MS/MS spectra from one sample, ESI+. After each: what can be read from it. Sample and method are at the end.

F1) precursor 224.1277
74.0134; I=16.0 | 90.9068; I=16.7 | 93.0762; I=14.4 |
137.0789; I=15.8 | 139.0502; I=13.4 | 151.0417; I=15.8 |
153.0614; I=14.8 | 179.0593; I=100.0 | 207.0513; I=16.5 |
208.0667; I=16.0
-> Best ion formula, uncertain: C12H18NO3+. Much of the strong signal is not assigned to this ion. RT = 4.5 min

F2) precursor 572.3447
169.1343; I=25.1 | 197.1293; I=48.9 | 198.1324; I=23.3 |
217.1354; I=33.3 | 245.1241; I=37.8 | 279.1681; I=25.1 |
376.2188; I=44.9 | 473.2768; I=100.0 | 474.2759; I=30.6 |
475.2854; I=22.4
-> Best ion formula, uncertain: C30H46N5O6+. Confidence 0.71. RT = 4.1 min.
Assigned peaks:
- 474.2759 C29H36N3O3+ loss of CH10N2O3
- 473.2768 C25H37N4O5+ loss of C5H9NO
- 376.2188 C15H30N5O6+
- 245.1241 C9H17N4O4+
- 217.1354 C13H17N2O+
- 197.1293 C10H17N2O2+
- 169.1343 C9H17N2O+

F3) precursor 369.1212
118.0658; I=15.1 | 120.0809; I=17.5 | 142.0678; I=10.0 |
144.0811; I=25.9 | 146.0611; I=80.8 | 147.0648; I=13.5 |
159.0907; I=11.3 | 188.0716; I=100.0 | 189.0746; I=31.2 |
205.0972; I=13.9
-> Small ions: 144.0811 C10H10N+, 120.0809 C8H10N+, 118.0658 C8H8N+. RT = 0.7 min

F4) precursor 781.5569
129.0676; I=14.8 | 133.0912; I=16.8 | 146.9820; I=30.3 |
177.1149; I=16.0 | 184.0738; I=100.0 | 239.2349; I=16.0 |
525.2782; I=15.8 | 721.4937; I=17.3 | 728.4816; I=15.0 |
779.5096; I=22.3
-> Best ion formula, uncertain: C44H79NO8P+. What was isolated is the M+1 isotope of that ion. RT = 8.1 min

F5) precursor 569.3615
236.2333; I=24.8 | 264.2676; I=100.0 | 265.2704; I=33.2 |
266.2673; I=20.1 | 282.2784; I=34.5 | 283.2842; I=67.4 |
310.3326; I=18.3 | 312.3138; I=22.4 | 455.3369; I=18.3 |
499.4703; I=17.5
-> Unassigned. RT = 10.9 min

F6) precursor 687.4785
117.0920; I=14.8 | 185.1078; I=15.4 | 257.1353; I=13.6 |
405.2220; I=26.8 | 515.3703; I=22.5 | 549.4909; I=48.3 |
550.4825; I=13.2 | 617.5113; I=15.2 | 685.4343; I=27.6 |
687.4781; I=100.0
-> Small ions: 117.0920 C6H13O2+. RT = 10.6 min

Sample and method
Species named by the depositors: Homo sapiens
Acquired on: maXis
Study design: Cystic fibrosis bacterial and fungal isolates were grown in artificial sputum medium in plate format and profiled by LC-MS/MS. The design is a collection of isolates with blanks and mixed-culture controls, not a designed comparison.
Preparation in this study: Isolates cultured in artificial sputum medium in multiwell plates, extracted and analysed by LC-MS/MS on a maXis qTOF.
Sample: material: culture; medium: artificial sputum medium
Project: CF Strains ASM Media
Repository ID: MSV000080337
